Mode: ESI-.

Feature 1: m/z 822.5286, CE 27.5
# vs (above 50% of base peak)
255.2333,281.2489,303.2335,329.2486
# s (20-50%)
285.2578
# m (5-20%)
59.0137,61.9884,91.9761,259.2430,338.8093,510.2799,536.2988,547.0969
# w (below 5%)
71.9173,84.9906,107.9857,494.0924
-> C45H77NO10P-; most likely C45H78NO10P as [M-H]-. No structure assigned. Likely class: Glycerophospholipids. Confidence 0.87. tR 549 s.
Assigned peaks: 536.2988 C25H47NO9P- | 329.2486 C22H33O2- | 303.2335 C20H31O2- | 285.2578 C21H33- | 281.2489 C18H33O2- | 259.2430 C19H31- | 255.2333 C16H31O2- | 107.9857 CH3NO3P- | 59.0137 C2H3O2-

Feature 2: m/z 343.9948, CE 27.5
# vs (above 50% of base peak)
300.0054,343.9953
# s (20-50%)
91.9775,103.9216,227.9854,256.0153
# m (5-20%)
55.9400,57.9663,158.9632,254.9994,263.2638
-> Best ion formula, uncertain: C14H6ClF3NO4-. A better scan would help confirm this. Confidence 0.85. tR 550 s.
Structure candidates for C14H7ClF3NO4 [M-H]-, most likely first: C=C(C#CC1(C(F)(F)F)OC(=O)Nc2ccc(Cl)cc21)C(=O)O (in silico) 0.09 | O=C(O)C=CC#CC1(C(F)(F)F)OC(=O)Nc2ccc(Cl)cc21 (in silico) 0.06 | none of these 0.85
Assigned peaks: 343.9953 C14H6ClF3NO4- precursor | 300.0054 C13H6ClF3NO2- | 256.0153 C12H6ClF3N-

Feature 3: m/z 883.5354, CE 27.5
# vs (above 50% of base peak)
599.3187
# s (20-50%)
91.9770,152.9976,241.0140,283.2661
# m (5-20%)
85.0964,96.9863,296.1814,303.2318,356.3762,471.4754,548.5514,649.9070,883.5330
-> C47H80O13P-; most likely C47H81O13P as [M-H]-. No structure assigned. Likely class: Glycerophospholipids. Confidence 0.88. tR 550 s.
Assigned peaks: 883.5330 C47H80O13P- precursor | 599.3187 C27H52O12P- | 303.2318 C20H31O2- | 283.2661 C18H35O2- | 152.9976 C3H6O5P-

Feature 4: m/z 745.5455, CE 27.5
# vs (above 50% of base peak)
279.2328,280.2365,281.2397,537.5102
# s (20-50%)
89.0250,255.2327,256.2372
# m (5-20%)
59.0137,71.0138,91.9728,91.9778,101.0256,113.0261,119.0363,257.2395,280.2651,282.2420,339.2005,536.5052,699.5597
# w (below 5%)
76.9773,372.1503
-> By mass alone: 113.0261 C5H5O3-, 89.0250 C3H5O3-, 71.0138 C3H3O2-, 59.0137 C2H3O2-. Commonly read as 89.0250 (lactate), though other structures fit. The spectrum may be mixed. tR 550 s.

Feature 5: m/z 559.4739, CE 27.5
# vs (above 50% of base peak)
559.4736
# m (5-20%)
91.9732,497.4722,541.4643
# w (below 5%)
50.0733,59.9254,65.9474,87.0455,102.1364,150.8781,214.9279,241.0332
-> Composition C36H63O4-; not identified further. A better scan would help confirm this. tR 550 s.

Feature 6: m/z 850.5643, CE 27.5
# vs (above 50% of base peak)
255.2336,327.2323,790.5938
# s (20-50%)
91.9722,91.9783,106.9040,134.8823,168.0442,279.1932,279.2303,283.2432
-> Best ion formula, uncertain: C47H81NO10P-. Confidence 0.81. tR 550 s.
Assigned peaks: 283.2432 C21H31- | 255.2336 C16H31O2- | 168.0442 C4H11NO4P-

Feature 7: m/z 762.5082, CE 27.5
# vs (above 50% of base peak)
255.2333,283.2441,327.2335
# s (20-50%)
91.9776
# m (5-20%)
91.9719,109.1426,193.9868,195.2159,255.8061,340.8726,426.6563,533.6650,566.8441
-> Probably PE 38:6, C43H74NO8P, as [M-H]-. A better scan would help confirm this. Confidence 0.75. tR 553 s.
Assigned peaks: 283.2441 C21H31- | 255.2333 C16H31O2- | 193.9868 C4H5NO6P-

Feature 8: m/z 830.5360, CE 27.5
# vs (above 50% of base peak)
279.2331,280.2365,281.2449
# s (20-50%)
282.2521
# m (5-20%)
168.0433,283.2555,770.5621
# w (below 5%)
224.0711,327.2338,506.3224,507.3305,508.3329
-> Best ion formula, uncertain: C47H77NO9P-. This ion alone may not settle the call. Much of the strong signal is not assigned to this ion. The spectrum may be mixed. tR 553 s.

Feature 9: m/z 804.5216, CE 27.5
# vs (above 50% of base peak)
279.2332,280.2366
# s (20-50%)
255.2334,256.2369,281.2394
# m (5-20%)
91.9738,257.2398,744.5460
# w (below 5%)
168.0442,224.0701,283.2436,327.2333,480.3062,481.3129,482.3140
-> Best ion formula, uncertain: C45H75NO9P-. This ion alone may not settle the call. Confidence 0.75. The spectrum may be mixed. tR 553 s.
Assigned peaks: 481.3129 C27H46O5P- | 279.2332 C18H31O2- | 255.2334 C16H31O2-

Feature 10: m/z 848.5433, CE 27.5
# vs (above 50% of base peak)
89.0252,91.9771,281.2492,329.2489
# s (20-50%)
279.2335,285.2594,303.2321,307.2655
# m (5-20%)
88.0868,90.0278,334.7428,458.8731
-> Best ion formula, uncertain: C47H79NO10P-. Confidence 0.65. tR 554 s.
Assigned peaks: 329.2489 C22H33O2- | 307.2655 C20H35O2- | 303.2321 C20H31O2- | 285.2594 C21H33- | 281.2492 C18H33O2- | 279.2335 C18H31O2- | 89.0252 C3H5O3-

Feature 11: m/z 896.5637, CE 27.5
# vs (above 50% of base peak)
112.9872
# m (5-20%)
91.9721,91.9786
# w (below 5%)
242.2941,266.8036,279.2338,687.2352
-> Best ion formula, uncertain: C48H83NO12P-. This ion alone may not settle the call. Confidence 0.68. tR 557 s.
Assigned peaks: 112.9872 C4HO4-

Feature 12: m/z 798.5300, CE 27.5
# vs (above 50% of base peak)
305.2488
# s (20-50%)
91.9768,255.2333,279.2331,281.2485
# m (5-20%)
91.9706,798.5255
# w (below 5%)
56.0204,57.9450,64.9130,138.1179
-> Best ion formula, uncertain: C43H77NO10P-. Confidence 0.57. tR 557 s.
Structure candidates for C42H76NO8P [M+HCOO]-, most likely first: CCCCCC=CCC=CCC=CCCCCCCC(=O)OC(COC(=O)CCCCCCCC=CCCCCCC)COP(=O)(O)OCCNC 0.10 | CCCCCC=CCC=CCC=CCCCCCCC(=O)OCC(COP(=O)(O)OCCNC)OC(=O)CCCCCCCC=CCCCCCC 0.06 | none of these 0.84
Assigned peaks: 798.5255 C43H77NO10P- precursor | 305.2488 C20H33O2- | 281.2485 C18H33O2- | 279.2331 C18H31O2- | 255.2333 C16H31O2-

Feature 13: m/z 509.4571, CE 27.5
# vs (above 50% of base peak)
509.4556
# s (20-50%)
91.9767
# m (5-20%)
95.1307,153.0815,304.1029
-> Best ion formula, uncertain: C32H61O4-. A better scan would help confirm this. tR 558 s.

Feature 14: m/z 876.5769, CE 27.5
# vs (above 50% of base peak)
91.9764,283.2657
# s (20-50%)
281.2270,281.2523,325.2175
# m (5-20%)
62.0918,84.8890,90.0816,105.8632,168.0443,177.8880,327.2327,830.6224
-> Best ion formula, uncertain: C49H83NO10P-. The call may need more than this one scan. Confidence 0.76. tR 561 s.
Assigned peaks: 283.2657 C18H35O2- | 281.2523 C18H33O2- | 168.0443 C4H11NO4P-

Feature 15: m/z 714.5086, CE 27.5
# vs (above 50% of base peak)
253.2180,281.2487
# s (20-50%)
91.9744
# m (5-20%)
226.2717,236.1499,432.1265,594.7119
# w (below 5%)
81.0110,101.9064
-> Probably PE 34:2, C39H74NO8P, as [M-H]-. Confidence 0.71. tR 562 s.
Assigned peaks: 281.2487 C18H33O2- | 253.2180 C16H29O2- | 236.1499 C10H22NO5-

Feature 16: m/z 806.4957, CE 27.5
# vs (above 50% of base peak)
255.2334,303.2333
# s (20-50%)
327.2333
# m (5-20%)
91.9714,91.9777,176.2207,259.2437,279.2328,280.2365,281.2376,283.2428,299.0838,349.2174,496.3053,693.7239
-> Best ion formula, uncertain: C42H74NNaO10P-. The spectrum may be mixed. tR 562 s.
Assigned peaks: 255.2334 C16H31O2-

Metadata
Species: Mus musculus
Mass spectrometer: Thermo Q Exactive Orbitrap
Study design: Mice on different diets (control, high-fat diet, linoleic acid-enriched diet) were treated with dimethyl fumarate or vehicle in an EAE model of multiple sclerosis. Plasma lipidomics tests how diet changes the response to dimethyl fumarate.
Material: blood plasma
Medium: linoleic acid-enriched diet
Treatment: dimethyl fumarate
Sample metadata: chromatography: Reversed phase; Thermo Acclaim C30 (150 x 2.1mm,3um); diet: LA
Title: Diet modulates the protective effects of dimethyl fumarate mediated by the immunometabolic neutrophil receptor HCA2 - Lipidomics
